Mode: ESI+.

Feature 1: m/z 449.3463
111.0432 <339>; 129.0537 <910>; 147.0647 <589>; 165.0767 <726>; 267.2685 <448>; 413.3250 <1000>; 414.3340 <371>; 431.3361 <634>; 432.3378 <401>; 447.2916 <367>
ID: Neutral losses: H2O to 431.3361, 2 H2O to 413.3250. Candidate ion formulas, none certain: C24H49O7+ (score 0.88, explains 67%). The first would be C24H48O7 as [M+H]+. Under C24H49O7+: main product ions: 431.3361 C24H47O6+, 413.3250 C24H45O5+, 267.2685 C18H35O+, 165.0767 C6H13O5+, 147.0647 C6H11O4+, 129.0537 C6H9O3+, 111.0432 C6H7O2+. Eluted at 7.4 min.

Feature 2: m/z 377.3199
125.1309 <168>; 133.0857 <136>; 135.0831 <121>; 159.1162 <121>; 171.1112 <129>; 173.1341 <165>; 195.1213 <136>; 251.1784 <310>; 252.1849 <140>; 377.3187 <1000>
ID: Tentative composition C28H41+. A better scan would help confirm this. Eluted at 7.4 min.

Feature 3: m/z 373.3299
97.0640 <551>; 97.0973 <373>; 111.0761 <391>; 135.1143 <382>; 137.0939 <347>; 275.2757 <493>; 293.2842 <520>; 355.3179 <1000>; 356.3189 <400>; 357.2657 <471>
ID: Tentative composition C22H45O4+. A better scan would help confirm this. Some main peaks are unassigned, so the spectrum may be mixed. Eluted at 7.4 min.

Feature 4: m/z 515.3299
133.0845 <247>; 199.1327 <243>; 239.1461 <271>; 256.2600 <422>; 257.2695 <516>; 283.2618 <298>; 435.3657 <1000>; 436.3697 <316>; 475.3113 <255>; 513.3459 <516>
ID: No confident match or formula. Eluted at 7.4 min.

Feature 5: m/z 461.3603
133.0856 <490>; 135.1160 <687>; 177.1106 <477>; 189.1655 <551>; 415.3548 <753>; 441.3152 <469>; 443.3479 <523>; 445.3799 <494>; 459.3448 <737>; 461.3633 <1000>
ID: Tentative composition C29H49O4+. This spectrum alone may not be enough to confirm it. Eluted at 7.4 min.

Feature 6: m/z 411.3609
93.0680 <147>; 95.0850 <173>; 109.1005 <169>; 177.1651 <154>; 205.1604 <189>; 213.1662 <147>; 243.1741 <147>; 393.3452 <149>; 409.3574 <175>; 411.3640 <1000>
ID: Tentative composition C29H47O+. A better scan would help confirm this. Eluted at 7.4 min.

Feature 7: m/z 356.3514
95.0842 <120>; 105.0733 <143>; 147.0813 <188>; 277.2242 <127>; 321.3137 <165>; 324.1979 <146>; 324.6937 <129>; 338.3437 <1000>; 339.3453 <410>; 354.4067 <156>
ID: Tentative composition C22H46NO2+. Some main peaks are unassigned, so the spectrum may be mixed. Eluted at 7.5 min.

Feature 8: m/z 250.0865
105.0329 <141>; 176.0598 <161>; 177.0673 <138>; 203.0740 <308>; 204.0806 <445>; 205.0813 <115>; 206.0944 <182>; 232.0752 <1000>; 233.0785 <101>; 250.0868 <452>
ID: Likely formula C16H11NO2 ([M+H]+, ion C16H12NO2+). A better scan would help confirm this. Eluted at 7.6 min.
Peak assignments: 250.0868: precursor | 232.0752: C16H10NO+ | 204.0806: C15H10N+ | 203.0740: C15H9N+• | 105.0329: C7H5O+

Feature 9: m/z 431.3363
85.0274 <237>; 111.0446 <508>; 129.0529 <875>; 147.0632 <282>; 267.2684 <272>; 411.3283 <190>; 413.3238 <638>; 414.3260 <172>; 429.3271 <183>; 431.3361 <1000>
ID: Tentative composition C24H47O6+. Eluted at 7.7 min.

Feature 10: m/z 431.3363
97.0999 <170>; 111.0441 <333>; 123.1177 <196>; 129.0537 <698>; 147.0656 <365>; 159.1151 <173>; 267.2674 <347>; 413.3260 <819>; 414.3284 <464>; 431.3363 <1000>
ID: Tentative composition C24H47O6+. Eluted at 7.7 min.
Peak assignments: 413.3260: C24H45O5+ | 267.2674: C18H35O+ | 147.0656: C6H11O4+ | 129.0537: C6H9O3+ | 123.1177: C9H15+ | 111.0441: C6H7O2+

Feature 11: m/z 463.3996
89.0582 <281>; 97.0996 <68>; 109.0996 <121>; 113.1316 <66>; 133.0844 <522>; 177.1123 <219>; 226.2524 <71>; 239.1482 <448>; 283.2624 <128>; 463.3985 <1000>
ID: Tentative composition C26H55O6+. A better scan would help confirm this. Eluted at 8.3 min.

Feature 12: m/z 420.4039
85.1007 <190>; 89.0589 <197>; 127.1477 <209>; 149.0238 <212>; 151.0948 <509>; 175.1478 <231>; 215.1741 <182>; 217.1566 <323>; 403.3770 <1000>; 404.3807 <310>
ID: Tentative composition C24H54NO4+. Eluted at 9.0 min.

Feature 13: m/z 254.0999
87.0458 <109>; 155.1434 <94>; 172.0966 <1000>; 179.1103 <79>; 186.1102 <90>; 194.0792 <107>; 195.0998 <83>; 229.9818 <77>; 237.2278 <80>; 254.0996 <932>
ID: Likely formula C10H17NO5 ([M+Na]+, ion C10H17NNaO5+). Likely class: Carboxylic acids and derivatives. A better scan would help confirm this. Eluted at 9.1 min.
Candidates for C10H17NO5 [M+Na]+, with the chance of each: 2-[acetyl(2-acetyloxyethyl)amino]ethyl acetate, CC(=O)OCCN(CCOC(C)=O)C(C)=O (25%) | CC(=O)OC1CN2CCC(O)C2C(O)C1O (5%) | (2-acetamido-3-acetyloxy-2-methylpropyl) acetate, CC(=O)NC(C)(COC(C)=O)COC(C)=O (3%) | none of these (67%)
Peak assignments: 254.0996: precursor | 195.0998: C9H16NaO3+ | 194.0792: C8H13NNaO3+ | 172.0966: C8H14NO3+

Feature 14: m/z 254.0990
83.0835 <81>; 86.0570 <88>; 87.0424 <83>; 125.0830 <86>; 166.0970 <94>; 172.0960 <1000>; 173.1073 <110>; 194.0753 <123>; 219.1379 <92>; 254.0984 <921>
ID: Tentative composition C10H17NNaO5+. Likely class: Carboxylic acids and derivatives. A better scan would help confirm this. Eluted at 9.2 min.
Candidates for C10H17NO5 [M+Na]+, with the chance of each: 2-[acetyl(2-acetyloxyethyl)amino]ethyl acetate, CC(=O)OCCN(CCOC(C)=O)C(C)=O (25%) | CC(=O)OC1CN2CCC(O)C2C(O)C1O (5%) | (2-acetamido-3-acetyloxy-2-methylpropyl) acetate, CC(=O)NC(C)(COC(C)=O)COC(C)=O (3%) | none of these (67%)
Peak assignments: 254.0984: precursor | 172.0960: C8H14NO3+

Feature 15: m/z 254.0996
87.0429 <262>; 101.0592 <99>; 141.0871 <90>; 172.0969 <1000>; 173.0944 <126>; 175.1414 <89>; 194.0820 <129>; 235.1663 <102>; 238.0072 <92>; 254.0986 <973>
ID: Likely formula C10H17NO5 ([M+Na]+, ion C10H17NNaO5+). Likely class: Carboxylic acids and derivatives. A better scan would help confirm this. Eluted at 9.2 min.
Candidates for C10H17NO5 [M+Na]+, with the chance of each: 2-[acetyl(2-acetyloxyethyl)amino]ethyl acetate, CC(=O)OCCN(CCOC(C)=O)C(C)=O (25%) | CC(=O)OC1CN2CCC(O)C2C(O)C1O (5%) | (2-acetamido-3-acetyloxy-2-methylpropyl) acetate, CC(=O)NC(C)(COC(C)=O)COC(C)=O (3%) | none of these (67%)
Peak assignments: 254.0986: precursor | 194.0820: C10H12NO3+ | 172.0969: C8H14NO3+ | 101.0592: C5H9O2+

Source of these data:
Listed for the study as a whole: Homo sapiens, environmental samples
MS platform: maXis
Preparation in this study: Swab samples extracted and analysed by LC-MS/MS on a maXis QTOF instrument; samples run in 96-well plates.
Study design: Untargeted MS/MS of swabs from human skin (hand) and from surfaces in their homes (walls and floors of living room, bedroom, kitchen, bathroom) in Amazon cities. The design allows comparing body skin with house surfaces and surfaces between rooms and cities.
This injection: material: house wall surface
Dataset: Amazon skin and environmental samples
